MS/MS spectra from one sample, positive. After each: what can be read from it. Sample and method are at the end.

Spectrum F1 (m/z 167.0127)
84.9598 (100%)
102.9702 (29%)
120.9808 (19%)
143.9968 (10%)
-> Likely inorganic or metal-containing ion. Eluted at 5.9 min.

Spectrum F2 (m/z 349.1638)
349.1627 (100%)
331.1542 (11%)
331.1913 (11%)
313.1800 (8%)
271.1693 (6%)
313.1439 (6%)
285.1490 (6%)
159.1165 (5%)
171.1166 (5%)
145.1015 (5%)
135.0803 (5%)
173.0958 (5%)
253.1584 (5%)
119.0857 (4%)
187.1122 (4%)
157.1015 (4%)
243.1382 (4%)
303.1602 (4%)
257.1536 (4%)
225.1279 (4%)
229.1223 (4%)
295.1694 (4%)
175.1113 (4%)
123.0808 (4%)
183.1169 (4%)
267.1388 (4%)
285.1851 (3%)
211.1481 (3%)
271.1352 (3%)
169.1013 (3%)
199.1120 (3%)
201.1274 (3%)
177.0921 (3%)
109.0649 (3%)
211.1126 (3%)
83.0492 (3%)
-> [M+H]+ of C19H24O6, probably CC1CC(=O)C(=O)C2(C)C1CC(=O)C1(C)C3C(=O)OC(C3C)C(O)C21. Eluted at 6.0 min.
Ranked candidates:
- CC1CC(=O)C(=O)C2(C)C1CC(=O)C1(C)C3C(=O)OC(C3C)C(O)C21 as [M+H]+, p=75%
- Longilactone, CC1=CC(=O)C(O)C2(C)C1C(O)C1OC(=O)C3C(C)C(O)C(O)C2C13C as [M+H-H2O]+, p=5%
- Abyssomicin I, CC1CCC(=O)C2=C3OC4(C)C(C)CC3(OC2=O)C(C=CC1O)C4O as [M+H]+, p=4%
- something else, p=16%
Fragment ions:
- 349.1627: precursor
- 331.1542: C19H23O5+ (H2O lost)
- 313.1439: C19H21O4+ (2 H2O lost)
- 303.1602: C18H23O4+ (CH2O2 lost)
- 285.1490: C18H21O3+ (CH2O2 + H2O lost)
- 271.1693: C18H23O2+ (CH2O4 lost)
- 267.1388: C18H19O2+ (CH6O4 lost)
- 257.1536: C17H21O2+ (C2H4O4 lost)
- 253.1584: C18H21O+ (CH4O5 lost)
- 243.1382: C16H19O2+ (C3H6O4 lost)
- 229.1223: C15H17O2+ (C4H8O4 lost)
- 225.1279: C16H17O+ (C3H8O5 lost)
- 211.1481: C16H19+ (C3H6O6 lost)
- 211.1126: C15H15O+ (C4H10O5 lost)
- 201.1274: C14H17O+ (C5H8O5 lost)
- 199.1120: C14H15O+ (C5H10O5 lost)
- 187.1122: C13H15O+ (C6H10O5 lost)
- 183.1169: C14H15+ (C5H10O6 lost)
- 175.1113: C12H15O+ (C7H10O5 lost)
- 173.0958: C12H13O+ (C7H12O5 lost)
- 171.1166: C13H15+ (C6H10O6 lost)
- 169.1013: C13H13+ (C6H12O6 lost)
- 159.1165: C12H15+ (C7H10O6 lost)
- 157.1015: C12H13+ (C7H12O6 lost)
- 145.1015: C11H13+
- 135.0803: C9H11O+
- 123.0808: C8H11O+
- 119.0857: C9H11+
- 109.0649: C7H9O+
- 83.0492: C5H7O+

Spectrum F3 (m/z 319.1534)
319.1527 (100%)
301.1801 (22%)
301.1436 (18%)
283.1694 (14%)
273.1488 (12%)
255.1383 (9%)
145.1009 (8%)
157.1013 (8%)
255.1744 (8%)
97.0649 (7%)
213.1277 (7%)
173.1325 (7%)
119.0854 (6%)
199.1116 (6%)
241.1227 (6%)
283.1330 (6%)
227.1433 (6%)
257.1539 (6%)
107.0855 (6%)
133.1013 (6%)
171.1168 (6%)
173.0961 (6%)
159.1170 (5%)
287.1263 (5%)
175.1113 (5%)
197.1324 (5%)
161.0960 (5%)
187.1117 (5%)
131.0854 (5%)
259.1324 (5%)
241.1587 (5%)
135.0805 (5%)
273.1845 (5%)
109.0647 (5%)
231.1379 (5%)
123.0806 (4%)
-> Composition C18H23O5+; not identified further. Eluted at 6.3 min.
Fragment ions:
- 319.1527: precursor
- 301.1436: C18H21O4+ (H2O lost)
- 283.1330: C18H19O3+ (2 H2O lost)
- 273.1488: C17H21O3+ (CH2O2 lost)
- 259.1324: C16H19O3+ (C2H4O2 lost)
- 257.1539: C17H21O2+ (CH2O3 lost)
- 255.1383: C17H19O2+ (CH2O2 + H2O lost)
- 241.1587: C17H21O+ (CH2O4 lost)
- 241.1227: C16H17O2+ (C2H6O3 lost)
- 231.1379: C15H19O2+ (C3H4O3 lost)
- 227.1433: C16H19O+ (C2H4O4 lost)
- 213.1277: C15H17O+ (C3H6O4 lost)
- 199.1116: C14H15O+ (C4H8O4 lost)
- 197.1324: C15H17+ (C3H6O5 lost)
- 187.1117: C13H15O+ (C5H8O4 lost)
- 175.1113: C12H15O+ (C6H8O4 lost)
- 173.1325: C13H17+ (C5H6O5 lost)
- 173.0961: C12H13O+ (C6H10O4 lost)
- 171.1168: C13H15+ (C5H8O5 lost)
- 161.0960: C11H13O+ (C7H10O4 lost)
- 159.1170: C12H15+ (C6H8O5 lost)
- 157.1013: C12H13+ (C6H10O5 lost)
- 145.1009: C11H13+ (C7H10O5 lost)
- 135.0805: C9H11O+ (C9H12O4 lost)
- 133.1013: C10H13+ (C8H10O5 lost)
- 131.0854: C10H11+ (C8H12O5 lost)
- 123.0806: C8H11O+ (C10H12O4 lost)
- 119.0854: C9H11+
- 109.0647: C7H9O+
- 107.0855: C8H11+
- 97.0649: C6H9O+

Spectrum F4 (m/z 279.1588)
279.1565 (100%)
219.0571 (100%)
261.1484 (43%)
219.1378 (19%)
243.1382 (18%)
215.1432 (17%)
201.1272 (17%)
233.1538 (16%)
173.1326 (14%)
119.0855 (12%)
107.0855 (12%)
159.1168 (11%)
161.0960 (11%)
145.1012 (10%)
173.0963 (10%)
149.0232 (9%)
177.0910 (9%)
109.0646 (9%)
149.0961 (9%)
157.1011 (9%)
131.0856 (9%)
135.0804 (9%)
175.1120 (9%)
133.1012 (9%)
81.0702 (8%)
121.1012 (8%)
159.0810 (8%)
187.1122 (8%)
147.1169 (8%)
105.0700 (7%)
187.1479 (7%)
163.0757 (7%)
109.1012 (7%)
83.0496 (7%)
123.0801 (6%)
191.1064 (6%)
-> C16H23O4+; most likely C16H22O4 as [M+H]+. No structure assigned. Eluted at 6.3 min.
Fragment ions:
- 279.1565: precursor
- 261.1484: C16H21O3+ (H2O lost)
- 243.1382: C16H19O2+ (2 H2O lost)
- 233.1538: C15H21O2+ (CH2O2 lost)
- 219.1378: C14H19O2+ (C2H4O2 lost)
- 215.1432: C15H19O+ (CH2O2 + H2O lost)
- 201.1272: C14H17O+ (C2H6O3 lost)
- 191.1064: C12H15O2+ (C4H8O2 lost)
- 187.1479: C14H19+ (C2H4O4 lost)
- 187.1122: C13H15O+ (C3H8O3 lost)
- 177.0910: C11H13O2+ (C5H10O2 lost)
- 175.1120: C12H15O+ (C4H8O3 lost)
- 173.1326: C13H17+ (C3H6O4 lost)
- 173.0963: C12H13O+ (C4H10O3 lost)
- 163.0757: C10H11O2+ (C6H12O2 lost)
- 161.0960: C11H13O+ (C5H10O3 lost)
- 159.1168: C12H15+ (C4H8O4 lost)
- 159.0810: C11H11O+ (C5H12O3 lost)
- 157.1011: C12H13+ (C4H10O4 lost)
- 149.0961: C10H13O+ (C6H10O3 lost)
- 149.0232: C8H5O3+ (C8H18O lost)
- 147.1169: C11H15+ (C5H8O4 lost)
- 145.1012: C11H13+ (C5H10O4 lost)
- 135.0804: C9H11O+ (C7H12O3 lost)
- 133.1012: C10H13+ (C6H10O4 lost)
- 131.0856: C10H11+ (C6H12O4 lost)
- 123.0801: C8H11O+ (C8H12O3 lost)
- 121.1012: C9H13+ (C7H10O4 lost)
- 119.0855: C9H11+ (C7H12O4 lost)
- 109.1012: C8H13+ (C8H10O4 lost)
- 109.0646: C7H9O+ (C9H14O3 lost)
- 107.0855: C8H11+ (C8H12O4 lost)
- 105.0700: C8H9+ (C8H14O4 lost)
- 83.0496: C5H7O+ (C11H16O3 lost)
- 81.0702: C6H9+ (C10H14O4 lost)

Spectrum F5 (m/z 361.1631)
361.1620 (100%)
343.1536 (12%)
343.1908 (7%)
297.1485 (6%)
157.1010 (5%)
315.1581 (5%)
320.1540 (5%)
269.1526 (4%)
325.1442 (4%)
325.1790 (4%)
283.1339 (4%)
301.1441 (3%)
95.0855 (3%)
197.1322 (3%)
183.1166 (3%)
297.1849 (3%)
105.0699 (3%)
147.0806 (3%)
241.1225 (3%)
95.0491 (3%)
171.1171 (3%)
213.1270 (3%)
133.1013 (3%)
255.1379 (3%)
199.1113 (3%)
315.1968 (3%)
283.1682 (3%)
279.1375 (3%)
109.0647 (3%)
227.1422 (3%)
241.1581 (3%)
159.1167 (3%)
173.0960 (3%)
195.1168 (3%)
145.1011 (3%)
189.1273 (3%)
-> Neutral losses: H2O to 343.1536, CH2O2 to 315.1581, CH2O2 + H2O to 297.1485, C6H10O5 to 199.1113. Fragments with one fitting formula: 171.1171 C13H15+, 159.1167 C12H15+, 157.1010 C12H13+, 145.1011 C11H13+, 133.1013 C10H13+, 105.0699 C8H9+, 95.0855 C7H11+. Eluted at 6.4 min.

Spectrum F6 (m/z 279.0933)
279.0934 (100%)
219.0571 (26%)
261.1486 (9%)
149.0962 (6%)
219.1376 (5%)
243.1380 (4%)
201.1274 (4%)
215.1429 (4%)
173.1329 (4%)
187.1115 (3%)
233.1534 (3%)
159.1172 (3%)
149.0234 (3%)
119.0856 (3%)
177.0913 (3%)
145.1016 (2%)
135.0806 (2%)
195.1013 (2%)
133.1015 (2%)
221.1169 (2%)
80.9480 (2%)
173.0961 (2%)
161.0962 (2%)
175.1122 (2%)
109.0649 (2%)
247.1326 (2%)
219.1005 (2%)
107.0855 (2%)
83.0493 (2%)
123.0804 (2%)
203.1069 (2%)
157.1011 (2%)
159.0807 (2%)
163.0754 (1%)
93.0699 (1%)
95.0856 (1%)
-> Ion formula probably C18H16OP+. This scan alone may not settle the call. Eluted at 6.4 min.

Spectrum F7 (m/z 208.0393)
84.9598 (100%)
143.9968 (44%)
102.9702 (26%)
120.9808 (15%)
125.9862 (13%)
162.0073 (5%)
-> Likely calcium adduct ion: CaC7H10N3O2+. Eluted at 6.5 min.

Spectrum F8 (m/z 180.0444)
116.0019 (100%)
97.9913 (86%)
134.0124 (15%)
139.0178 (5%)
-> Likely calcium adduct ion: CaC6H10N3O+. Eluted at 6.5 min.

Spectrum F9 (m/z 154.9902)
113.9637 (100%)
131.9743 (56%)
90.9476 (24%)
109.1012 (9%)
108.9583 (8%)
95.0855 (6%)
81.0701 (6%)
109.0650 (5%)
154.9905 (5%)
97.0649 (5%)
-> Likely iron adduct ion: FeC4H7N2O+. Eluted at 6.5 min.

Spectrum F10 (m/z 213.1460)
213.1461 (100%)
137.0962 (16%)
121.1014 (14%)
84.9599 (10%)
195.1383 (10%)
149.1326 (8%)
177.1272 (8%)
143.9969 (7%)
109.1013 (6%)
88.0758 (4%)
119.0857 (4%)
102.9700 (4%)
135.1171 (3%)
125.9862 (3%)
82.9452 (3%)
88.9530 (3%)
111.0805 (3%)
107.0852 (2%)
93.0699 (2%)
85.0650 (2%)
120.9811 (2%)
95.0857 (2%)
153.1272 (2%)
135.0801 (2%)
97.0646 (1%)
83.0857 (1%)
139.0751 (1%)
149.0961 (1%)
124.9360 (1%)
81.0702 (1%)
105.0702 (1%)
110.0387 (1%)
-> Fragments with one fitting formula: 137.0962 C9H13O+. Eluted at 6.9 min.

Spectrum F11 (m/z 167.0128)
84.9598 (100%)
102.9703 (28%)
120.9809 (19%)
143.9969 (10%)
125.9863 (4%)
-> Likely inorganic or metal-containing ion. Eluted at 7.0 min.

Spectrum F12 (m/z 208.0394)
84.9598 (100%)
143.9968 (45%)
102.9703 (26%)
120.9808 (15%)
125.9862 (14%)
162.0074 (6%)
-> Likely calcium adduct ion: CaC7H10N3O2+. Eluted at 7.3 min.

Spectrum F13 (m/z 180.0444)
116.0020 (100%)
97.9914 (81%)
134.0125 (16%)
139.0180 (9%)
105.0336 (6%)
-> Likely calcium adduct ion: CaC6H10N3O+. Eluted at 7.4 min.

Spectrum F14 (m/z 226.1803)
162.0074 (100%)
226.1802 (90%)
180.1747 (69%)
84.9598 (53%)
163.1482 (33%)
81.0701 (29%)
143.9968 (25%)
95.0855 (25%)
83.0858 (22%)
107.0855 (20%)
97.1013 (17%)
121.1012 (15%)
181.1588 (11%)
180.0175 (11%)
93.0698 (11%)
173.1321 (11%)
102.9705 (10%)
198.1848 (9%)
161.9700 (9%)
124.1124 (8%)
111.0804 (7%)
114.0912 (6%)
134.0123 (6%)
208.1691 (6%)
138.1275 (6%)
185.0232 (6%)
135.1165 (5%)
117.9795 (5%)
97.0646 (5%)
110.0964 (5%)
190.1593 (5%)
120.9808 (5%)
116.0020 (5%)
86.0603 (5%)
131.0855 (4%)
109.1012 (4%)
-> Ion formula probably C13H24NO2+. Eluted at 7.4 min.
Fragment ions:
- 226.1802: precursor
- 208.1691: C13H22NO+ (H2O lost)
- 198.1848: C12H24NO+ (CO lost)
- 190.1593: C13H20N+ (2 H2O lost)
- 181.1588: C12H21O+ (CH3NO lost)
- 180.1747: C12H22N+ (CH2O2 lost)
- 173.1321: C13H17+ (2 H2O + NH3 lost)
- 163.1482: C12H19+ (CH5NO2 lost)
- 138.1275: C9H16N+ (C4H8O2 lost)
- 135.1165: C10H15+ (C3H9NO2 lost)
- 131.0855: C10H11+ (C3H13NO2 lost)
- 124.1124: C8H14N+ (C5H10O2 lost)
- 121.1012: C9H13+ (C4H11NO2 lost)
- 114.0912: C6H12NO+ (C7H12O lost)
- 111.0804: C7H11O+ (C6H13NO lost)
- 110.0964: C7H12N+ (C6H12O2 lost)
- 109.1012: C8H13+ (C5H11NO2 lost)
- 107.0855: C8H11+ (C5H13NO2 lost)
- 97.1013: C7H13+ (C6H11NO2 lost)
- 97.0646: C6H9O+ (C7H15NO lost)
- 95.0855: C7H11+ (C6H13NO2 lost)
- 93.0698: C7H9+ (C6H15NO2 lost)
- 86.0603: C4H8NO+ (C9H16O lost)
- 83.0858: C6H11+ (C7H13NO2 lost)
- 81.0701: C6H9+ (C7H15NO2 lost)

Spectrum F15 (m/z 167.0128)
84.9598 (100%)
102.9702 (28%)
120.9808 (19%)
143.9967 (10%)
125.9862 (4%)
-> Likely inorganic or metal-containing ion. Eluted at 7.5 min.

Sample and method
Source given for the study: environmental samples
Acquired on: Q Exactive
Preparation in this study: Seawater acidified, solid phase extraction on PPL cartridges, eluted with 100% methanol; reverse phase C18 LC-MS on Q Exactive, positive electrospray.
Extract: solid phase extraction (PPL), methanol
Material: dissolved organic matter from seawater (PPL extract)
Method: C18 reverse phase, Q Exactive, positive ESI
Setting: oxycline
Data set: Lab ETNP 2017 and 2018
Keywords: DOM, marine metabolomes
Accession: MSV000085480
